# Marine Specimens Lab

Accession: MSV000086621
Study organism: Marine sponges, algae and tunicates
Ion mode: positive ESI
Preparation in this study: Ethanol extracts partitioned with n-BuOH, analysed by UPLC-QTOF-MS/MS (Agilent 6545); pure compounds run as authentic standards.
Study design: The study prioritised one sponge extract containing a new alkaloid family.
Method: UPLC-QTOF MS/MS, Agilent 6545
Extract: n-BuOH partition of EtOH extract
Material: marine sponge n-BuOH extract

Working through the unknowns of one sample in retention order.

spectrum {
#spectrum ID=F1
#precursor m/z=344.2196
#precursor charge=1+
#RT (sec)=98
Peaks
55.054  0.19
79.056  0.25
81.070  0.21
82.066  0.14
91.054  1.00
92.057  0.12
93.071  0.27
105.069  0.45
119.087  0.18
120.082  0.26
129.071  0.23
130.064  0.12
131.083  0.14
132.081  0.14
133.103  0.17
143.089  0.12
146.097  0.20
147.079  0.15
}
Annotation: Small ions: 146.097 C10H12N+, 132.081 C9H10N+, 120.082 C8H10N+, 93.071 C7H9+, 91.054 C7H7+, 82.066 C5H8N+, 81.070 C6H9+, 79.056 C6H7+, 55.054 C4H7+.

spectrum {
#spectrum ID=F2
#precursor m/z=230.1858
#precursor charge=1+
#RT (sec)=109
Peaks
55.054  1.00 C4H7+
57.069  0.89 C4H9+
58.028  0.29 C2H4NO+
62.962  0.30
65.036  0.31
72.058  0.66
72.937  0.44
75.027  0.46
81.045  0.40 C4H5N2+
84.962  0.35
87.906  0.26
91.055  0.60 C7H7+
100.052  0.33
116.063  0.27
118.047  0.42
119.083  0.35
156.076  0.26
204.077  0.41
}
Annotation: C11H24N3O2+; most likely C11H23N3O2 as [M+H]+. No structure assigned. This scan alone may not settle the call. Estimated probability 0.71.
Possible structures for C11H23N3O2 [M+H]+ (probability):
- octyl 2-(diaminomethylideneamino)acetate, CCCCCCCCOC(=O)CN=C(N)N: 10%
- not listed: 90%

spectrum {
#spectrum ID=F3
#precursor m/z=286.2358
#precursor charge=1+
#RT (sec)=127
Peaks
55.058  0.23
57.033  0.25 C3H5O+
57.071  1.00 C4H9+
58.065  0.68 C3H8N+
71.086  0.24 C5H11+
72.082  0.25
81.033  0.21 C5H5O+
82.064  0.31 C5H8N+
83.068  0.21
84.079  0.32
94.063  0.26
100.077  0.33 C5H10NO+
105.067  0.20
109.067  0.19
112.075  0.62 C6H10NO+
128.069  0.37 C6H10NO2+
130.088  0.43
199.084  0.19
}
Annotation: C16H32NO3+; most likely C16H31NO3 as [M+H]+. No structure assigned. Estimated probability 0.83.

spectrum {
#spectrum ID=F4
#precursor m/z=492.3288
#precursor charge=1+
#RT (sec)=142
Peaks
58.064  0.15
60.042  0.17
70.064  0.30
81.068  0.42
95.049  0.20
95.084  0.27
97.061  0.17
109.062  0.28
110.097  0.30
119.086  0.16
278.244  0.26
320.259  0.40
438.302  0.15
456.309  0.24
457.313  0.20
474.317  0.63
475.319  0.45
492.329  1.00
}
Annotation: Neutral losses: H2O to 474.317, 2 H2O to 456.309. Small ions: 119.086 C9H11+, 110.097 C7H12N+, 70.064 C4H8N+, 58.064 C3H8N+.

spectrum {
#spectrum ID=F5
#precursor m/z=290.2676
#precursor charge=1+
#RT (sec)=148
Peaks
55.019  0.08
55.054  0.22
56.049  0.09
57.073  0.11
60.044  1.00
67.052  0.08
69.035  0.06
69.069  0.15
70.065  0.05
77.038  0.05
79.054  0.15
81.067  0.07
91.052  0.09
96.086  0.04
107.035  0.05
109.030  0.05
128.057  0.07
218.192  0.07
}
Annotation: Ranked ion formulas (unconfirmed): C16H36NO3+ (59% of fragment height). If C16H36NO3+: fragments: 79.054 C6H7+, 77.038 C6H5+, 70.065 C4H8N+, 69.069 C5H9+, 60.044 C2H6NO+, 56.049 C3H6N+, 55.054 C4H7+, 55.019 C3H3O+.

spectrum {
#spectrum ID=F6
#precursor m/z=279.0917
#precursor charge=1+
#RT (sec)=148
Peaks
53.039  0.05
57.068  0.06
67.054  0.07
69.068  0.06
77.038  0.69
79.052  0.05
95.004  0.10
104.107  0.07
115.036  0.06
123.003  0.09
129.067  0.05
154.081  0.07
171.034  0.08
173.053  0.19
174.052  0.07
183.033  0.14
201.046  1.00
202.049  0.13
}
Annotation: [M+H]+ of C18H15OP; best candidate, uncertain: Triphenylphosphine oxide, O=P(c1ccccc1)(c1ccccc1)c1ccccc1.

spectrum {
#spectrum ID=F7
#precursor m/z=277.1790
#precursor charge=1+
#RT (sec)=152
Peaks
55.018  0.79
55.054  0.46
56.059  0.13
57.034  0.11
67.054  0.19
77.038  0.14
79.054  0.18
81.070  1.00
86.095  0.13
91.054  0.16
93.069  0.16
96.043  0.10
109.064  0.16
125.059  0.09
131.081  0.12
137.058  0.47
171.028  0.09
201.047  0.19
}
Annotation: Small ions: 91.054 C7H7+, 86.095 C5H12N+, 81.070 C6H9+, 67.054 C5H7+, 57.034 C3H5O+, 55.054 C4H7+, 55.018 C3H3O+.

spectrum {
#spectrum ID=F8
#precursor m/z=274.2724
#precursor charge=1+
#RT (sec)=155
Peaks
55.016  0.09
55.053  0.18 C4H7+
57.069  0.47 C4H9+
58.064  0.05 C3H8N+
58.072  0.08
60.080  1.00 C3H10N+
71.079  0.09
77.037  0.05
79.052  0.07
85.100  0.04 C6H13+
91.051  0.06
95.084  0.07
111.019  0.10
117.067  0.06
133.045  0.08
136.862  0.05
182.060  0.05
203.043  0.05
}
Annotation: C16H36NO2+; most likely C16H35NO2 as [M+H]+. No structure assigned. Estimated probability 0.88.

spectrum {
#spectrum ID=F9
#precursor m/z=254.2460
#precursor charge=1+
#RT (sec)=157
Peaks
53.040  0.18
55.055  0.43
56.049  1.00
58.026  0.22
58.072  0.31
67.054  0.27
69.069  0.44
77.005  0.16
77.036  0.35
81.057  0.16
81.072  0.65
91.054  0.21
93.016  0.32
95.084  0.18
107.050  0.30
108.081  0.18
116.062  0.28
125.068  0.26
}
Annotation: Best ion formula, uncertain: C16H32NO+.

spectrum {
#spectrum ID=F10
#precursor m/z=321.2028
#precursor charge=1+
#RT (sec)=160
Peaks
53.036  0.26
55.052  0.84
67.053  0.95 C5H7+
69.069  0.40 C5H9+
79.055  0.35 C6H7+
81.070  0.66 C6H9+
91.054  0.50 C7H7+
93.069  0.34 C7H9+
95.085  0.54 C7H11+
107.080  0.28
109.063  0.54
119.084  0.50 C9H11+
125.058  1.00 C7H9O2+
133.103  0.37
135.077  0.36
139.038  0.67 C7H7O3+
145.101  0.36 C11H13+
154.074  0.28
}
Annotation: Best ion formula, uncertain: C19H29O4+. Estimated probability 0.58.

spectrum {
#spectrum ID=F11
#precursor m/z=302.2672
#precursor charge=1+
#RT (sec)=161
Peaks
55.016  0.05
55.054  0.21 C4H7+
56.050  0.32 C3H6N+
57.069  0.14 C4H9+
60.044  0.57 C2H6NO+
67.055  0.07 C5H7+
72.046  0.05
73.032  0.07
74.060  1.00 C3H8NO+
75.065  0.06
79.055  0.08 C6H7+
83.085  0.05 C6H11+
91.053  0.06 C7H7+
93.070  0.05 C7H9+
95.083  0.06
97.099  0.04
125.093  0.05
220.122  0.05
}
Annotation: C17H36NO3+; most likely C17H35NO3 as [M+H]+. No structure assigned. Estimated probability 0.73.

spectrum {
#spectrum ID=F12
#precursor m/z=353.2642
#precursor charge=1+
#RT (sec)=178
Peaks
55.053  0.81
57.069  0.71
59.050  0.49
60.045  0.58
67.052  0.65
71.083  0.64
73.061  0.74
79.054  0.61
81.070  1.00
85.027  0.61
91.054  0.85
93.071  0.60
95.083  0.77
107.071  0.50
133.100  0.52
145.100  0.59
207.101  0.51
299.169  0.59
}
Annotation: Small ions: 93.071 C7H9+, 91.054 C7H7+, 81.070 C6H9+, 79.054 C6H7+, 60.045 C2H6NO+, 59.050 C3H7O+, 57.069 C4H9+, 55.053 C4H7+.

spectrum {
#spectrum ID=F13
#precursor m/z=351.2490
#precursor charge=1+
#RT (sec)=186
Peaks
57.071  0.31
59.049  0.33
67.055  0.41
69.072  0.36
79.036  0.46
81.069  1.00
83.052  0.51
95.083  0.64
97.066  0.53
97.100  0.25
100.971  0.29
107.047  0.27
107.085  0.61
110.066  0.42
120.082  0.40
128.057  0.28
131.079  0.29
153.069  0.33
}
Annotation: Small ions: 97.100 C7H13+, 67.055 C5H7+, 59.049 C3H7O+, 57.071 C4H9+.

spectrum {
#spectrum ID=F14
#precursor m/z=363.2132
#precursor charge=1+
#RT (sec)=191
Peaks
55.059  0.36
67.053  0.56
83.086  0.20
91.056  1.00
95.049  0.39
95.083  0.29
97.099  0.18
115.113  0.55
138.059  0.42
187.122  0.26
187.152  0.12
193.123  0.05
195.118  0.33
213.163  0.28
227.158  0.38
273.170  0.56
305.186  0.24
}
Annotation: Small ions: 115.113 C7H15O+, 83.086 C6H11+. Ranked ion formulas (unconfirmed): C17H35N2O2S2+ (79% of fragment height).

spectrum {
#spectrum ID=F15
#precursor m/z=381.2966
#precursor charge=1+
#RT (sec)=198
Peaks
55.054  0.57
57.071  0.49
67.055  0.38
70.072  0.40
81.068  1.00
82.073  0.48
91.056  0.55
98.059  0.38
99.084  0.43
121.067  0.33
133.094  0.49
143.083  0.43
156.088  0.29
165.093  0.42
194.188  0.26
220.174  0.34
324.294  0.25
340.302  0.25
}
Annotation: Best ion formula, uncertain: C21H42NaO4+. The call may need more than this one scan. Much of the strong signal is not assigned to this ion.
